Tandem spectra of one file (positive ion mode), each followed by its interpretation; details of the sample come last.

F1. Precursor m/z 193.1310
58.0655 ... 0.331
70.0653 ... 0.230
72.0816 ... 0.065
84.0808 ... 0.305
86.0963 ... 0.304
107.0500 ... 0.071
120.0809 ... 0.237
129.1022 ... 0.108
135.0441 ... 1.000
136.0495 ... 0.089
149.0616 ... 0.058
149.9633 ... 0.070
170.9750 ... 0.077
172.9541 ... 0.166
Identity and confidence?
C9H18N2NaO+; most likely C9H18N2O as [M+Na]+. No structure assigned. This ion alone may not settle the call. Estimated probability 0.81. Eluted at 1.0 min.
Assigned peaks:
- 129.1022 = C6H13N2O+
- 120.0809 = C8H10N+
- 86.0963 = C5H12N+
- 84.0808 = C5H10N+
- 72.0816 = C4H10N+
- 70.0653 = C4H8N+
- 58.0655 = C3H8N+

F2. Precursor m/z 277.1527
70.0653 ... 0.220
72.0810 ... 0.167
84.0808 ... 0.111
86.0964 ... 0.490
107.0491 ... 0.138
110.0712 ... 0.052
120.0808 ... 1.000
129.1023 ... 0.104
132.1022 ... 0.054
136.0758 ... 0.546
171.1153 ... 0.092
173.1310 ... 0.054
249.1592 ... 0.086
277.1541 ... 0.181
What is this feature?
[M+H]+ of C15H20N2O3; probably Cyclo(Tyr-Leu), CC(C)CC1NC(=O)C(Cc2ccc(O)cc2)NC1=O or a near isomer. Likely class: Carboxylic acids and derivatives. Estimated probability 0.78. Eluted at 2.1 min.
Possible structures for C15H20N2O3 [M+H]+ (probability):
- 0.43 Cyclo(Tyr-Leu), CC(C)CC1NC(=O)C(Cc2ccc(O)cc2)NC1=O
- 0.07 CCC(C)C1NC(=O)C(Cc2ccc(O)cc2)NC1=O
- 0.50 other
Assigned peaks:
- 277.1541 = precursor
- 249.1592 = C14H21N2O2+
- 136.0758 = C8H10NO+
- 132.1022 = C6H14NO2+
- 129.1023 = C6H13N2O+
- 120.0808 = C8H10N+
- 107.0491 = C7H7O+
- 86.0964 = C5H12N+
- 84.0808 = C5H10N+
- 72.0810 = C4H10N+
- 70.0653 = C4H8N+

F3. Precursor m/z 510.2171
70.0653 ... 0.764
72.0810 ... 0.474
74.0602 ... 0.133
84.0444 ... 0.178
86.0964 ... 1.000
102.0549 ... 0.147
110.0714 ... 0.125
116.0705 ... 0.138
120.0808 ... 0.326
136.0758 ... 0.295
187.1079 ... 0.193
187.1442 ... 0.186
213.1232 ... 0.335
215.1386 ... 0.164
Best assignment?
Small ions: 120.0808 C8H10N+, 116.0705 C5H10NO2+, 102.0549 C4H8NO2+, 86.0964 C5H12N+, 84.0444 C4H6NO+, 74.0602 C3H8NO+, 72.0810 C4H10N+, 70.0653 C4H8N+. Possible markers: 120.0808 (phenylalanine immonium), 86.0964 (leucine or isoleucine immonium), 84.0444 (glutamate or glutamine fragment). Eluted at 2.4 min.

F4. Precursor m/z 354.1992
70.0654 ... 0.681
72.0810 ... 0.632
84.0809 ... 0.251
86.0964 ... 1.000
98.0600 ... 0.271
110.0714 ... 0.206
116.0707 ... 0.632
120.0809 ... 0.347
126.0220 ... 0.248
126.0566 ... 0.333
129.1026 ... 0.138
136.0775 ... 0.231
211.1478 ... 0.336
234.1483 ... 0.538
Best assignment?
Small ions: 120.0809 C8H10N+, 116.0707 C5H10NO2+, 86.0964 C5H12N+, 84.0809 C5H10N+, 72.0810 C4H10N+, 70.0654 C4H8N+. Possible markers: 120.0809 (phenylalanine immonium), 86.0964 (leucine or isoleucine immonium), 84.0809 (lysine or pipecolate immonium). Eluted at 2.5 min.

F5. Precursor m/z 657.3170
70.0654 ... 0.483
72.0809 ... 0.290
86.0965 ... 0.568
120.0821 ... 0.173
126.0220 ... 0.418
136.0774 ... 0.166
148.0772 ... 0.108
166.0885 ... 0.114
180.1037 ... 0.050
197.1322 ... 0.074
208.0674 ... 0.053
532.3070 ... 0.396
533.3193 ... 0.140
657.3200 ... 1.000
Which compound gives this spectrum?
Small ions: 86.0965 C5H12N+, 72.0809 C4H10N+, 70.0654 C4H8N+. Possible markers: 86.0965 (leucine or isoleucine immonium), 70.0654 (proline immonium). Eluted at 3.0 min.

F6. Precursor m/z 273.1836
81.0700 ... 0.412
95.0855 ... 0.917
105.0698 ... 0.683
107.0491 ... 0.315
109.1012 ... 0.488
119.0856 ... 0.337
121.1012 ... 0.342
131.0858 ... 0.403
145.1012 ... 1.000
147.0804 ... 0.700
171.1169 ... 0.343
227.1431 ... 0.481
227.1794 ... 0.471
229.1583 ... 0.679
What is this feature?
Neutral losses: CH2O2 to 227.1794, C2H6O to 227.1431. Tentative formulas, best first: C18H25O2+, score 0.71. If C18H25O2+: peaks explained: 229.1583 C16H21O+, 227.1794 C17H23+, 227.1431 C16H19O+, 171.1169 C13H15+, 147.0804 C10H11O+, 145.1012 C11H13+, 131.0858 C10H11+, 121.1012 C9H13+, 119.0856 C9H11+, 109.1012 C8H13+, 107.0491 C7H7O+, 105.0698 C8H9+, 95.0855 C7H11+, 81.0700 C6H9+. Eluted at 3.2 min.

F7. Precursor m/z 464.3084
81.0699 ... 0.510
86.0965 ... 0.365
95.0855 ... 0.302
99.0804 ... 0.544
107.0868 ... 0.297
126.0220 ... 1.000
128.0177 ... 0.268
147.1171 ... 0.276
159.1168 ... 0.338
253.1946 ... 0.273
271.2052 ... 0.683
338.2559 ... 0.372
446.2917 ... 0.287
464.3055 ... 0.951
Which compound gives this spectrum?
Small ions: 159.1168 C12H15+, 147.1171 C11H15+, 95.0855 C7H11+, 86.0965 C5H12N+, 81.0699 C6H9+. Possible markers: 86.0965 (leucine or isoleucine immonium). Eluted at 3.4 min.

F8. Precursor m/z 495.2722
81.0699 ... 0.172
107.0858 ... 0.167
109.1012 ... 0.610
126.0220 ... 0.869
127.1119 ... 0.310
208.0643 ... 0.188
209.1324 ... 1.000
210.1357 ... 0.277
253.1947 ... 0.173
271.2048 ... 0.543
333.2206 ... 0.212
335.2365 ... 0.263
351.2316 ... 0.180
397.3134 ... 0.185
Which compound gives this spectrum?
Neutral losses: C6H10O5 to 333.2206. Small ions: 109.1012 C8H13+, 107.0858 C8H11+, 81.0699 C6H9+. Eluted at 3.8 min.

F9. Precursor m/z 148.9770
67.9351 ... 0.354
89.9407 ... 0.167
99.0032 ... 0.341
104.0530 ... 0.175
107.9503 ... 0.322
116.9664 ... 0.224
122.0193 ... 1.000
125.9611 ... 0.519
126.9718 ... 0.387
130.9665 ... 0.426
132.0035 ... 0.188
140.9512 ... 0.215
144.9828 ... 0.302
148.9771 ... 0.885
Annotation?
Reads as inorganic or metal-containing ion. A better scan would help confirm this. Estimated probability 0.78. Eluted at 9.0 min.

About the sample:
Source: Mus musculus
Mass spectrometer: Q-Exactive
Preparation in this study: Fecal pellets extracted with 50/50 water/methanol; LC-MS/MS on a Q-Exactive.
Genotype: LDLR knockout
Extract: 50/50 water/methanol
Medium: high-fat diet
Time: collection 6
Cage: 11
Treatment: room air control
Material: feces
Latitude and longitude as deposited: 32.84 N, 117.26 W
Dose: 4 weeks
Setting: On counter
Data set: Mouse Fecal Metabolites
Tags: Mouse, Fecal, Feces
